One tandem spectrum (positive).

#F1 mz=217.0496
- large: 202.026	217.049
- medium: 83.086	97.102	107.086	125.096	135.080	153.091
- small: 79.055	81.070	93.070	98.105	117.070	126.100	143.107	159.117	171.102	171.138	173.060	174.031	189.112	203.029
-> Tentative composition C12H9O4+. Retention time: 240 s.

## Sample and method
Listed for the study as a whole: Homo sapiens, environmental samples
Instrument: Orbitrap (Q-Exactive)
Preparation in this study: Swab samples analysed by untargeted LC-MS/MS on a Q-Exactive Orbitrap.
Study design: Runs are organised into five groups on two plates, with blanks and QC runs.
Material: swab
